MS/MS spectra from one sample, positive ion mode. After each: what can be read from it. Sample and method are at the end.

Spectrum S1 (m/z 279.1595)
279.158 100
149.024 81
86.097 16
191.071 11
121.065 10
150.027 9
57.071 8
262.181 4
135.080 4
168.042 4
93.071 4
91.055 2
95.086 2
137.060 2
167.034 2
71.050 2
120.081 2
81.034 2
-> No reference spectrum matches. Formula: undetermined. By mass alone: 149.024 C8H5O3+, 121.065 C8H9O+, 86.097 C5H12N+. RT = 662 s

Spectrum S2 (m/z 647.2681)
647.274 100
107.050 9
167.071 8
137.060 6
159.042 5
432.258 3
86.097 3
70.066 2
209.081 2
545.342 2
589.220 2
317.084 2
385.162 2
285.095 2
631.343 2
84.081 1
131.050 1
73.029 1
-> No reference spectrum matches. Formula: undetermined. By mass alone: 107.050 C7H7O+, 86.097 C5H12N+, 84.081 C5H10N+, 73.029 C3H5O2+, 70.066 C4H8N+. RT = 662 s

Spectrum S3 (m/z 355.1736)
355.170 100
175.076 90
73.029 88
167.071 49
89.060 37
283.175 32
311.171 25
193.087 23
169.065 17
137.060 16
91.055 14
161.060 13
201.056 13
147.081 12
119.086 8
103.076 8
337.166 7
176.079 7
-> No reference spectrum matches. Formula: undetermined. By mass alone: 147.081 C10H11O+, 119.086 C9H11+, 103.076 C5H11O2+, 91.055 C7H7+, 89.060 C4H9O2+. RT = 663 s

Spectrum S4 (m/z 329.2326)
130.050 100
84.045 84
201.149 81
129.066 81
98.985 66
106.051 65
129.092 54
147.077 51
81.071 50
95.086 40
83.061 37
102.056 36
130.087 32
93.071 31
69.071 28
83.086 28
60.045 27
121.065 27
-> Tentative composition C18H33O5+. This ion alone may not settle the call. Much of the strong signal is not assigned to this ion. RT = 664 s

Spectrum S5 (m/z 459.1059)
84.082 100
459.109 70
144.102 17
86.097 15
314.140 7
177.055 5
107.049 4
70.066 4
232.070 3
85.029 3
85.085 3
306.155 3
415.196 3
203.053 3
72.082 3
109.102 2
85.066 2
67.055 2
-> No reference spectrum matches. Formula: undetermined. By mass alone: 86.097 C5H12N+, 84.082 C5H10N+. RT = 664 s

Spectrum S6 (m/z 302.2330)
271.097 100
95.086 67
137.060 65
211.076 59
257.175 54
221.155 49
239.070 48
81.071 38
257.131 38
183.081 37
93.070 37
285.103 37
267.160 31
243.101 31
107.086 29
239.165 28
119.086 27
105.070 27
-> Likely formula C16H28O4 ([M+NH4]+, ion C16H32NO4+). (p = 0.78). RT = 664 s.
Annotated peaks: 81.071 = C6H9+; 93.070 = C7H9+; 95.086 = C7H11+; 105.070 = C8H9+ (loss of C8H23NO4); 107.086 = C8H11+ (loss of C8H21NO4); 119.086 = C9H11+ (loss of C7H21NO4); 137.060 = C8H9O2+ (loss of C8H23NO2); 221.155 = C14H21O2+ (loss of C2H11NO2); 239.165 = C14H23O3+ (loss of C2H9NO); 257.175 = C14H25O4+ (loss of C2H7N)

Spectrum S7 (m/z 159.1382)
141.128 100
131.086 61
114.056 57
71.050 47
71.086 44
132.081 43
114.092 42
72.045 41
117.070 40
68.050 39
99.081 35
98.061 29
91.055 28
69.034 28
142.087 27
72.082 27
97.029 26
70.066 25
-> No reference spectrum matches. Formula: undetermined. Neutral losses: H2O to 141.128. By mass alone: 141.128 C9H17O+, 114.092 C6H12NO+, 99.081 C6H11O+, 71.050 C4H7O+. RT = 664 s

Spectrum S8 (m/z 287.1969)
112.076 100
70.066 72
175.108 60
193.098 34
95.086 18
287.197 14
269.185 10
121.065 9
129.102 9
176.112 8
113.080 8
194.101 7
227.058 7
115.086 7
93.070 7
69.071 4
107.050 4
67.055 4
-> Likely formula C14H26N2O4 ([M+H]+, ion C14H27N2O4+). Class: Carboxylic acids and derivatives. (p = 0.83). RT = 665 s.
Annotated peaks: 69.071 = C5H9+; 70.066 = C4H8N+; 93.070 = C7H9+ (loss of C7H18N2O4); 95.086 = C7H11+ (loss of C7H16N2O4); 107.050 = C7H7O+ (loss of C7H20N2O3); 112.076 = C6H10NO+ (loss of C8H17NO3); 115.086 = C5H11N2O+ (loss of C9H16O3); 121.065 = C8H9O+ (loss of C6H18N2O3); 129.102 = C6H13N2O+ (loss of C8H14O3); 175.108 = C7H15N2O3+ (loss of C7H12O); 287.197 = precursor
Structure candidates for C14H26N2O4 [M+H]+, most likely first: CCCCCCC(=O)NCCCC(NC(C)=O)C(=O)O (in silico) (0.05); CCCCCCC(=O)NC(CCCNC(C)=O)C(=O)O (in silico) (0.05); none of these (0.90)

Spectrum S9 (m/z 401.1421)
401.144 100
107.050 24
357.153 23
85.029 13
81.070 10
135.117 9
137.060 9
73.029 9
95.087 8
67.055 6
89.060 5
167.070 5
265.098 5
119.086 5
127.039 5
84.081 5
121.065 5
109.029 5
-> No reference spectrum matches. Formula: undetermined. Neutral losses: CO2 to 357.153. By mass alone: 135.117 C10H15+, 121.065 C8H9O+, 119.086 C9H11+, 109.029 C6H5O2+, 107.050 C7H7O+, 89.060 C4H9O2+, 85.029 C4H5O2+, 84.081 C5H10N+, 81.070 C6H9+, 73.029 C3H5O2+, 67.055 C5H7+. RT = 665 s

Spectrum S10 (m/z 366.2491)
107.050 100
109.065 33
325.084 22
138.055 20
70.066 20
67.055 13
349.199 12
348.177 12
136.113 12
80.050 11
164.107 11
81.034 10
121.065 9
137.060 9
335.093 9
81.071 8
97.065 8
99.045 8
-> Tentative composition C17H36NO7+. The call may need more than this one scan. (p = 0.59). RT = 665 s.
Annotated peaks: 67.055 = C5H7+; 81.034 = C5H5O+; 81.071 = C6H9+; 97.065 = C6H9O+; 99.045 = C5H7O2+; 107.050 = C7H7O+; 109.065 = C7H9O+; 121.065 = C8H9O+; 137.060 = C8H9O2+; 164.107 = C10H14NO+

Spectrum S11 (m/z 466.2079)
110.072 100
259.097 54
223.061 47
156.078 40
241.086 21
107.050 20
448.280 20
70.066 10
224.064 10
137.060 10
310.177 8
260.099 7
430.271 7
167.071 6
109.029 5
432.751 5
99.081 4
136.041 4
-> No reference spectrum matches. Formula: undetermined. By mass alone: 167.071 C9H11O3+, 156.078 C6H10N3O2+, 110.072 C5H8N3+, 109.029 C6H5O2+, 107.050 C7H7O+, 70.066 C4H8N+. RT = 665 s

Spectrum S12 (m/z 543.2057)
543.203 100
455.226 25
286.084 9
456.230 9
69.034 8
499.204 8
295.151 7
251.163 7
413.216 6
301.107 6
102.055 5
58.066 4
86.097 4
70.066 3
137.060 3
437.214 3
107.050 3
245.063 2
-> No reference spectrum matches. Formula: undetermined. By mass alone: 107.050 C7H7O+, 102.055 C4H8NO2+, 86.097 C5H12N+, 70.066 C4H8N+, 58.066 C3H8N+. RT = 665 s

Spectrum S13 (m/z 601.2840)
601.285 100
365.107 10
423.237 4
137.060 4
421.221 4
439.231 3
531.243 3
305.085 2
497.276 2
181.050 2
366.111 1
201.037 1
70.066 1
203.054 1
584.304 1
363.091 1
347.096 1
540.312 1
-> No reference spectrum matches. Formula: undetermined. Neutral losses: C6H10O5 to 439.231, C6H12O6 to 421.221. By mass alone: 137.060 C8H9O2+, 70.066 C4H8N+. RT = 666 s

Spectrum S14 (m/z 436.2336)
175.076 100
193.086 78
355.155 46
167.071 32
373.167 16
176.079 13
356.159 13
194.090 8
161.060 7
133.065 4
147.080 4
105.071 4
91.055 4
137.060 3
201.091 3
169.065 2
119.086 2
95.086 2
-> Likely formula C23H30O7 ([M+NH4]+, ion C23H34NO7+). (p = 0.75). RT = 667 s.
Annotated peaks: 133.065 = C9H9O+; 161.060 = C10H9O2+; 167.071 = C9H11O3+; 175.076 = C11H11O2+; 193.086 = C11H13O3+; 355.155 = C21H23O5+ (loss of C2H11NO2); 373.167 = C21H25O6+ (loss of C2H9NO)

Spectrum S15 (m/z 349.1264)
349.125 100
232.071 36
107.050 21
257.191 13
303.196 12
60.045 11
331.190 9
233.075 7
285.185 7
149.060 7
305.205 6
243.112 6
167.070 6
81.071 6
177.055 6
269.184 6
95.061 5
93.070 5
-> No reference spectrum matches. Formula: undetermined. By mass alone: 107.050 C7H7O+, 95.061 C5H7N2+, 93.070 C7H9+, 81.071 C6H9+. RT = 667 s

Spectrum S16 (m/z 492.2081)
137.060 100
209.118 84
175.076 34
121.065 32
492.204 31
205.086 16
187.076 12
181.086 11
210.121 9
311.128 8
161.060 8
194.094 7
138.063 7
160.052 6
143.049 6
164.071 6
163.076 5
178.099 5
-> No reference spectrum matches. Formula: undetermined. By mass alone: 143.049 C10H7O+, 121.065 C8H9O+. RT = 668 s

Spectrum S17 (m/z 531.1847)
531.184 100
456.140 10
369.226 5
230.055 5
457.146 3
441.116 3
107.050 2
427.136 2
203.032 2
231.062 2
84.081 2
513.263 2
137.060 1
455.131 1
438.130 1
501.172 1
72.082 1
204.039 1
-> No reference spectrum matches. Formula: undetermined. By mass alone: 107.050 C7H7O+, 84.081 C5H10N+, 72.082 C4H10N+. RT = 668 s

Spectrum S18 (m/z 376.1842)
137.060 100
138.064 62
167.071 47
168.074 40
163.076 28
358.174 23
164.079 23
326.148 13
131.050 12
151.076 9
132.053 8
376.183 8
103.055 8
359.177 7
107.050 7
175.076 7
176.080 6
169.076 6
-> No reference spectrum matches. Formula: undetermined. Neutral losses: H2O to 358.174. By mass alone: 107.050 C7H7O+, 103.055 C8H7+. RT = 668 s

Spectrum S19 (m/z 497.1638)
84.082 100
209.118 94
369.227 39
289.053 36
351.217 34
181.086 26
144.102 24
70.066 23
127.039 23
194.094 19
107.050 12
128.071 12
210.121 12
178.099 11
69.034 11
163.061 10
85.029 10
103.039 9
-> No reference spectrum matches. Formula: undetermined. By mass alone: 163.061 C6H11O5+, 144.102 C7H14NO2+, 128.071 C6H10NO2+, 127.039 C6H7O3+, 107.050 C7H7O+, 103.039 C4H7O3+, 85.029 C4H5O2+, 84.082 C5H10N+, 70.066 C4H8N+, 69.034 C4H5O+. RT = 668 s

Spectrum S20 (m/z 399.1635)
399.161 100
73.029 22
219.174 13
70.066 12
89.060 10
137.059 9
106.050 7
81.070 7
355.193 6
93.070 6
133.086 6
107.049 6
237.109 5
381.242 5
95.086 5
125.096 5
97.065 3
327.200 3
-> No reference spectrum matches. Formula: undetermined. By mass alone: 97.065 C6H9O+, 95.086 C7H11+, 93.070 C7H9+, 89.060 C4H9O2+, 81.070 C6H9+, 73.029 C3H5O2+. RT = 668 s

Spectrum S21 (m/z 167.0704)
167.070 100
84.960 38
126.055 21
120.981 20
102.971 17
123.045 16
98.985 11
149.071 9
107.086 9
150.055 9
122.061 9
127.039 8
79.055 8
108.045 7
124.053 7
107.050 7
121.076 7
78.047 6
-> Tentative composition C9H11O3+. RT = 669 s

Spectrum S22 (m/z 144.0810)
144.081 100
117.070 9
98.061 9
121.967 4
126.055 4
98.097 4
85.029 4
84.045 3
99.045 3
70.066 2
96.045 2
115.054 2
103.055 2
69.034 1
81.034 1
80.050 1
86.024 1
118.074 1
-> Tentative composition C10H10N+. RT = 669 s

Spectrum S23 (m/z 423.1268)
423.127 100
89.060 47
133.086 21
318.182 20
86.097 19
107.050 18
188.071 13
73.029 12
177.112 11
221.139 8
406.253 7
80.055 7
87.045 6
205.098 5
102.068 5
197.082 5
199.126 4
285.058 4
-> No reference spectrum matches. Formula: undetermined. By mass alone: 133.086 C6H13O3+, 107.050 C7H7O+, 89.060 C4H9O2+, 87.045 C4H7O2+, 86.097 C5H12N+, 73.029 C3H5O2+. RT = 670 s

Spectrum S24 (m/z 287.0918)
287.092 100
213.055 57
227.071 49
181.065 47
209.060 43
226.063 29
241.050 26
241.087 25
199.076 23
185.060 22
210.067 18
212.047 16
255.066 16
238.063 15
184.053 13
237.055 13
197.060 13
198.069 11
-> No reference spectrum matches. Formula: undetermined. Neutral losses: CH4O to 255.066, CH2O2 to 241.087, C2H6O to 241.050, C2H4O2 to 227.071. RT = 670 s

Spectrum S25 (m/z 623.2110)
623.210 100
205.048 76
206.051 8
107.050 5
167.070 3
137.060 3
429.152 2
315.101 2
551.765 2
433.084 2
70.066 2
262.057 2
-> Likely formula C31H36O12 ([M+Na]+, ion C31H36NaO12+). (p = 0.87). RT = 670 s.
Annotated peaks: 107.050 = C7H7O+; 137.060 = C8H9O2+; 167.070 = C9H11O3+; 205.048 = C9H10NaO4+; 623.210 = precursor

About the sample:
Species: Cyrtopodium glutiniferum
Acquired on: Q Exactive Plus
Preparation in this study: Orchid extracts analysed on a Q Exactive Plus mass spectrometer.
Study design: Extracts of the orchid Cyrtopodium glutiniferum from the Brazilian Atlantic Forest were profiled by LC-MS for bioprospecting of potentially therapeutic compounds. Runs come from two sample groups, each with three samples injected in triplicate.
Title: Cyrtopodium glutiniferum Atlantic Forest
